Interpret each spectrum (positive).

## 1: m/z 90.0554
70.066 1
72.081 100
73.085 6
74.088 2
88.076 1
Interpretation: The ion is C3H8NO2+. Some main peaks are unassigned, so the spectrum may be mixed. The spectrum may be mixed. It comes off at 1106 s. Energy setting: 30.

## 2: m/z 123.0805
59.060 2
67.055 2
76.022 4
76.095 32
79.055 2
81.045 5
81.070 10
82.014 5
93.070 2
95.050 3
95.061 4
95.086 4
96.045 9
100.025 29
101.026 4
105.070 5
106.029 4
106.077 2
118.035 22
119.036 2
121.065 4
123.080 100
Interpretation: Precursor loses C2H2O to 81.070. Tentative composition C8H11O+. The spectrum may be mixed. It comes off at 1099 s. Energy setting: 30.

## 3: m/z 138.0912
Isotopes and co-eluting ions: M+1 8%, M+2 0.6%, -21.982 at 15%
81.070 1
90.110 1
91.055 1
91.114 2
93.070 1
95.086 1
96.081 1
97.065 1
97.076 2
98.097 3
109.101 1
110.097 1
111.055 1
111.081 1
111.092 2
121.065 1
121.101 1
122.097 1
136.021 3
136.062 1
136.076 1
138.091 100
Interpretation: Precursor loses HCN to 111.081, C2H2O to 96.081, HNCO to 95.086, CH3NO to 93.070. Peaks explained: 111.081 C7H11O+, 97.065 C6H9O+, 96.081 C6H10N+. The ion is C8H12NO+. It comes off at 1107 s. Energy setting: 30.

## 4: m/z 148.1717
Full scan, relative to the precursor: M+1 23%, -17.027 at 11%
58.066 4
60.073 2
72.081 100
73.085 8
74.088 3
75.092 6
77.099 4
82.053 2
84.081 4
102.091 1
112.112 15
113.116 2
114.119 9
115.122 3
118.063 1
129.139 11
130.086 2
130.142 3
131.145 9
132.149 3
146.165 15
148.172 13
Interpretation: [M+H]+ of C7H19N3, probably spermidine, NCCCCNCCCN. Likely class: Organonitrogen compounds. What was isolated is the M+2 isotope of that ion. (p = 0.89). It comes off at 1098 s. Energy setting: 30.

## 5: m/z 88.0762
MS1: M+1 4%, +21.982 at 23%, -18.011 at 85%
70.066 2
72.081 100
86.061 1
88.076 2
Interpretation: The ion is C4H10NO+. It comes off at 1100 s. Energy setting: 30.

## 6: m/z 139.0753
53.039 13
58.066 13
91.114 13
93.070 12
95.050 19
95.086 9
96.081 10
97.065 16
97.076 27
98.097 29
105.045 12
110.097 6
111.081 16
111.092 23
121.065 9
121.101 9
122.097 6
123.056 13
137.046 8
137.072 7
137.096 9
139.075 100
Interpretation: Precursor loses CO to 111.081, C2H2O to 97.065, CO2 to 95.086, CH2O2 to 93.070. Low-mass fragments fit 97.076 C5H9N2+, 97.065 C6H9O+, 95.050 C6H7O+. The spectrum may be mixed. It comes off at 1104 s. Energy setting: 30.

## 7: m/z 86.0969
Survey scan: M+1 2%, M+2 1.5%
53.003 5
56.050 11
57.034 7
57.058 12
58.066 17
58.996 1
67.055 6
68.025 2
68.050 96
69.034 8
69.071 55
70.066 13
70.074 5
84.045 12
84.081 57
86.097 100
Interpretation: Precursor loses NH3 to 69.071, C2H4 to 58.066. Ion C5H12N+, likely [M+H]+ of C5H11N; structure open. It comes off at 1100 s. Energy setting: 30.

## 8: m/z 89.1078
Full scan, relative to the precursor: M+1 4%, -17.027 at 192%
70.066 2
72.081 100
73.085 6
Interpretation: Precursor loses NH3 to 72.081. Ion C4H13N2+, likely [M+H]+ of C4H12N2; structure open. Likely class: Organonitrogen compounds. (p = 0.81). It comes off at 1102 s. Energy setting: 30.
Chance of each structure for C4H12N2 [M+H]+: Putrescine, NCCCCN: 0.16 | 1,1-Dimethylethylenediamine, CN(C)CCN: 0.05 | N-Ethylethylenediamine, CCNCCN: 0.03 | something else: 0.76

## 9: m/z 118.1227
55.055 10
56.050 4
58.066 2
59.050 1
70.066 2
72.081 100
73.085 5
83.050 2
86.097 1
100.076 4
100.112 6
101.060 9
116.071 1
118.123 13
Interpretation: Precursor loses C2H6O to 72.081. [M+H]+ of C6H15NO; best candidate, uncertain: N,N-Diethylethanolamine, CCN(CC)CCO. Likely class: Organonitrogen compounds. (p = 0.62) The spectrum may be mixed. It comes off at 1098 s. Energy setting: 30.
Chance of each structure for C6H15NO [M+H]+: N,N-Diethylethanolamine, CCN(CC)CCO: 0.62 | something else: 0.38

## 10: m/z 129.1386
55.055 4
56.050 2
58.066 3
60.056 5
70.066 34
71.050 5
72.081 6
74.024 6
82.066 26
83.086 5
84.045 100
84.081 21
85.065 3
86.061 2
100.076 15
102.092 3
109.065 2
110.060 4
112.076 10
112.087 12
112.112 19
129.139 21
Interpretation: Precursor loses C3H9N to 70.066. Peaks explained: 84.081 C5H10N+, 70.066 C4H8N+. Ion C7H17N2+, likely [M+H]+ of C7H16N2; structure open. Some main peaks are unassigned, so the spectrum may be mixed. The spectrum may be mixed. It comes off at 1097 s. Energy setting: 30.

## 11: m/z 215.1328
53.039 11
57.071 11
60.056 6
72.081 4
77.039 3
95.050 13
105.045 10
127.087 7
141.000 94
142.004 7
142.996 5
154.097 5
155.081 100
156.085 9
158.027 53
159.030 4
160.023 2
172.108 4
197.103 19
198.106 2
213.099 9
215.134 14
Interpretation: Low-mass fragments fit 57.071 C4H9+, 53.039 C4H5+. The spectrum may be mixed. It comes off at 1097 s. Energy setting: 30.

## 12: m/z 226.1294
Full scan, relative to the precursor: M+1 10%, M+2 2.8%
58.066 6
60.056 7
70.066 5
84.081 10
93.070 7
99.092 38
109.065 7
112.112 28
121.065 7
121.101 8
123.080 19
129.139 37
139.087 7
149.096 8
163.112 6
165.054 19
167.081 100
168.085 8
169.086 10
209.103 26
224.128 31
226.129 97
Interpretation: Precursor loses NH3 to 209.103. Ion C9H16N5O2+, likely [M+H]+ of C9H15N5O2; structure open. (p = 0.85). It comes off at 1107 s. Energy setting: 30.

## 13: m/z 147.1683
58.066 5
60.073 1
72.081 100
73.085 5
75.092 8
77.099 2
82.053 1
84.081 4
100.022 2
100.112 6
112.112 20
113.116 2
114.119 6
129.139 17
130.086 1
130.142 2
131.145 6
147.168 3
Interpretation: [M+H]+ of C7H19N3, probably spermidine, NCCCCNCCCN. Likely class: Organonitrogen compounds. What was isolated is the M+1 isotope of that ion. (p = 0.89) The spectrum may be mixed. It comes off at 1102 s. Energy setting: 30.

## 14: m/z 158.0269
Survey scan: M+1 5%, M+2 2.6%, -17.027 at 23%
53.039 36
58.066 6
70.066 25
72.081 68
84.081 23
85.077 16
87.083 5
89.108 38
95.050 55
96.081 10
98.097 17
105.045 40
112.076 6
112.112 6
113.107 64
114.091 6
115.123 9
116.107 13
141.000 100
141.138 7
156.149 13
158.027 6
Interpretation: Precursor loses NH3 to 141.000. [M+H]+ of C6H7NO2S; best candidate, uncertain: Benzenesulfonamide, NS(=O)(=O)c1ccccc1. Some main peaks are unassigned, so the spectrum may be mixed. It comes off at 1099 s. Energy setting: 30.

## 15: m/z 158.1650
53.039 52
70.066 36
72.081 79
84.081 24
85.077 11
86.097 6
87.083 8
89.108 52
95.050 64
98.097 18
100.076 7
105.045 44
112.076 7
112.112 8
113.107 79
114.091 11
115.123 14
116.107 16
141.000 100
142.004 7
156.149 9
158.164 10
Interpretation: Precursor loses C2H7N to 113.107. The ion is C8H20N3+. (p = 0.92) The spectrum may be mixed. It comes off at 1105 s. Energy setting: 30.

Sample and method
Organism or sample type: Mus musculus gut microbiota
Mass spectrometer: Thermo Q Exactive Orbitrap
Sample metadata: treatment: 13C-cellulose; method: HILIC positive mode; material: culture medium of fecal microbiota; dose: 4 g/L; time: 24 h; matrix: Media
Study: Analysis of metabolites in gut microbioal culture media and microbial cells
